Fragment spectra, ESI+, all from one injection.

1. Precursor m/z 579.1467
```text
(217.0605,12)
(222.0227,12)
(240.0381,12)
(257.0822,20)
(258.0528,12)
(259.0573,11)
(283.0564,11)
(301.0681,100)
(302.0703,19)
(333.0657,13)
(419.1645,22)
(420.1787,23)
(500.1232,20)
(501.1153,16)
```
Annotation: Composition C28H28NaO12+; not identified further. This scan alone may not settle the call. Estimated probability 0.91. Retention 182 s.

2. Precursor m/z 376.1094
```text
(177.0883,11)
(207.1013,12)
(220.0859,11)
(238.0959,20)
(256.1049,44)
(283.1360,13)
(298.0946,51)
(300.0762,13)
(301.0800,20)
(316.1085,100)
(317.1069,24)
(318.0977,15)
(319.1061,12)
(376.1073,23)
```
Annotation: Neutral losses: C2H5NO2 to 301.0800. Ranked ion formulas (unconfirmed): C18H16F2N3O4+ 0.10. Retention 187 s.

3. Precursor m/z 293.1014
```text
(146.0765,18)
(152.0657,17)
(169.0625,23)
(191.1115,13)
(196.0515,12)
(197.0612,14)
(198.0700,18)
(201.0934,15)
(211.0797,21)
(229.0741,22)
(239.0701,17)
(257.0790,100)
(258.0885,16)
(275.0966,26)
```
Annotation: Neutral losses: 2 H2O to 257.0790, 3 H2O to 239.0701. [M+H]+ of C15H16O6; best candidate, uncertain: Altenuene, COc1cc(O)c2c(c1)C1=CC(O)C(O)CC1(C)OC2=O. Some main peaks are unassigned, so the spectrum may be mixed. Retention 188 s.

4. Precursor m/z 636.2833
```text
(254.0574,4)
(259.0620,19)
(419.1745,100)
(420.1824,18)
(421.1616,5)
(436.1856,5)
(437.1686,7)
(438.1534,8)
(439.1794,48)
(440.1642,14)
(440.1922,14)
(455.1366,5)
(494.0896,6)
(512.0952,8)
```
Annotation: Ranked ion formulas (unconfirmed): C28H46NO15+ 0.27. Retention 202 s.

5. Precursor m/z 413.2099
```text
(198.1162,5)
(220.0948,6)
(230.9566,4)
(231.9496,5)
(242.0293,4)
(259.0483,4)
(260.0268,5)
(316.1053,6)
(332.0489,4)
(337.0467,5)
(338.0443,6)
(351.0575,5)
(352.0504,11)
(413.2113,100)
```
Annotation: Tentative composition C15H30N6NaO6+. This ion alone may not settle the call. Retention 205 s.

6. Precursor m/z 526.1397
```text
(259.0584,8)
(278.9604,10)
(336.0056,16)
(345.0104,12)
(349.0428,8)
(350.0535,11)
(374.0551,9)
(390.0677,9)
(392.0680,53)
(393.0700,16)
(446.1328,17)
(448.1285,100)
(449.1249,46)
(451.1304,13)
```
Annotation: No annotation. Retention 205 s.

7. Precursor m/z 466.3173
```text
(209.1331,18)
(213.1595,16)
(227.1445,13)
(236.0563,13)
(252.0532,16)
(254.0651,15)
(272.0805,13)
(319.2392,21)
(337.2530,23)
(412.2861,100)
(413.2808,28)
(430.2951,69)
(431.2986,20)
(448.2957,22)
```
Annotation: Neutral losses: 2 H2O to 430.2951, 3 H2O to 412.2861. [M+H]+ of C26H43NO6, probably glycocholic acid, CC(CCC(=O)NCC(=O)O)C1CCC2C3C(O)CC4CC(O)CCC4(C)C3CC(O)C12C. Likely class: Steroids and steroid derivatives. Estimated probability 0.84. Retention 212 s.
Structure candidates for C26H43NO6 [M+H]+, most likely first: glycocholic acid, CC(CCC(=O)NCC(=O)O)C1CCC2C3C(O)CC4CC(O)CCC4(C)C3CC(O)C12C, p=84%; not listed, p=16%

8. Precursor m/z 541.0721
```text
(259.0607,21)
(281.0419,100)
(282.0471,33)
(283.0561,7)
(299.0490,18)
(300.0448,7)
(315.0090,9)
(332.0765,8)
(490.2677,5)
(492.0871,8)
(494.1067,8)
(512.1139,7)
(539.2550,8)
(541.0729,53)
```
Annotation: Ranked ion formulas (unconfirmed): C22H22O14P+ 0.10. Retention 214 s.

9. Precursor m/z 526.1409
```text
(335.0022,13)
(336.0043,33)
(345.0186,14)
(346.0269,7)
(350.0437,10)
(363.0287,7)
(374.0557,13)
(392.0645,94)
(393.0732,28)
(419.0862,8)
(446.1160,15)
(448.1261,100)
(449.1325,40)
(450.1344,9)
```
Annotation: No confident match or formula. Retention 238 s.

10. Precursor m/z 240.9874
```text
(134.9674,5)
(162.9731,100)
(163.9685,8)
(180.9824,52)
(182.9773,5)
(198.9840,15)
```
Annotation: Reads as inorganic or metal-containing ion. Estimated probability 0.80. Retention 253 s.

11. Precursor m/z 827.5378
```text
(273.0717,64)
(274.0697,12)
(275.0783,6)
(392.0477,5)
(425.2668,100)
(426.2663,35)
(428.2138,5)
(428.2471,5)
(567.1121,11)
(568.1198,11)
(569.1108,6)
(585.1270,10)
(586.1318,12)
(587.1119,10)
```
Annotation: Tentative composition C50H76NaO8+. Estimated probability 0.59. Retention 261 s.

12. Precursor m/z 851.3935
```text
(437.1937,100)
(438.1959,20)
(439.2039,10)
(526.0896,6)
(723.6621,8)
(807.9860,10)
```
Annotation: Tentative composition C48H60NaO12+. Estimated probability 0.79. Retention 274 s.

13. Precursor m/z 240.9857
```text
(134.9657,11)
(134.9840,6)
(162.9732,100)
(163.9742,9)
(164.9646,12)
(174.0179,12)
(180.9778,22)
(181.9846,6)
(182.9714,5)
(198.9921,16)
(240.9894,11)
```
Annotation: Reads as inorganic or metal-containing ion. Estimated probability 0.80. Retention 327 s.

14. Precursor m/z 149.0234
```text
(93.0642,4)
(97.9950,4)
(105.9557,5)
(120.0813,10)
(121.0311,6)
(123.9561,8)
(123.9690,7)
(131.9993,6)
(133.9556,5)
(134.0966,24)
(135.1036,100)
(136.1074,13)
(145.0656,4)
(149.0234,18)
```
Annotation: Not annotated. Retention 406 s.

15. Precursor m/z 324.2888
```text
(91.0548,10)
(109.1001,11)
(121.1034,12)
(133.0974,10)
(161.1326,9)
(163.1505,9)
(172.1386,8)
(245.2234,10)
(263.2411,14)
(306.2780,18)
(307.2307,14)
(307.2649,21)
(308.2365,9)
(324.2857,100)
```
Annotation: Neutral losses: NH3 to 307.2649, H2O to 306.2780. Composition C20H38NO2+; not identified further. This scan alone may not settle the call. Retention 417 s.

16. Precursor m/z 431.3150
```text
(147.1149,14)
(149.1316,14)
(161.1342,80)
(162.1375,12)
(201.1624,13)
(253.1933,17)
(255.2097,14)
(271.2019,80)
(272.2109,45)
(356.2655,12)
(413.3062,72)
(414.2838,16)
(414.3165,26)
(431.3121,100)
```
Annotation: Neutral losses: H2O to 413.3062. Likely formula C27H42O4 ([M+H]+, ion C27H43O4+). Likely class: Steroids and steroid derivatives. Estimated probability 0.94. Retention 418 s.

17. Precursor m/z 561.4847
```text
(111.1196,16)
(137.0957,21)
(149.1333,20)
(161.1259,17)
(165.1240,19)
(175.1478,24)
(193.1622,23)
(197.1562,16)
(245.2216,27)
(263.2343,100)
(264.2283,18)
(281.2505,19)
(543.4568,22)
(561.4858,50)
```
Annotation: Composition C36H65O4+; not identified further. Retention 482 s.

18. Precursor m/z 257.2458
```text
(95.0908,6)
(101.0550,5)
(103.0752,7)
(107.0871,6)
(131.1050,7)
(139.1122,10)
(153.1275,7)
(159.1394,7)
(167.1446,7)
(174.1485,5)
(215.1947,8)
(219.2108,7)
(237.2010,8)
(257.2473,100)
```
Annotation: Tentative composition C16H33O2+. Retention 503 s.

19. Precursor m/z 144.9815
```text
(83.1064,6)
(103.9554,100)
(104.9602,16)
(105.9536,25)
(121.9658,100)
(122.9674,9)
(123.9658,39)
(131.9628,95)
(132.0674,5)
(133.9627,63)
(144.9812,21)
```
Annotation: Reads as inorganic or metal-containing ion. Estimated probability 0.80. Retention 537 s.

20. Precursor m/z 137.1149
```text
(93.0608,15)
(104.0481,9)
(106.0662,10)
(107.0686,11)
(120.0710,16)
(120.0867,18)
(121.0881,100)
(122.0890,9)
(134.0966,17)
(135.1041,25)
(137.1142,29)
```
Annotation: Composition C9H14N+; not identified further. The selected precursor is its M+1 isotope peak. Estimated probability 0.90. Retention 539 s.

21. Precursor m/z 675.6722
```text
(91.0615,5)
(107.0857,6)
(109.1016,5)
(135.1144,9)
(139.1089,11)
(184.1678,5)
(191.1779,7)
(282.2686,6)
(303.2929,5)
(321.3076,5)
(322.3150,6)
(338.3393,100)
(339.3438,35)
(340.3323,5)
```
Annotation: Composition C44H87N2O2+; not identified further. This scan alone may not settle the call. Estimated probability 0.91. Retention 561 s.

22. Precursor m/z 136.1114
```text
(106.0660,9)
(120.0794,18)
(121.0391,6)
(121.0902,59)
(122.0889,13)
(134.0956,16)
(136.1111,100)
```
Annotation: Tentative composition C9H14N+. This scan alone may not settle the call. Retention 562 s.

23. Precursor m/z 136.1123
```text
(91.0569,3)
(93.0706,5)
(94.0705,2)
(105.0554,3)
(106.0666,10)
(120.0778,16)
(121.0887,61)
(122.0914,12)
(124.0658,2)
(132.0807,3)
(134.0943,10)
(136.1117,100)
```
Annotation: Composition C9H14N+; not identified further. This scan alone may not settle the call. Estimated probability 0.98. Retention 586 s.

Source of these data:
Species named by the depositors: Fungi
Instrument: maXis
Study design: A collection of fungal isolates from varied environments profiled by LC-MS on a maXis instrument for the GNPS platform.
Method: maXis
Study: Fungi Collection
Keywords: Fungi
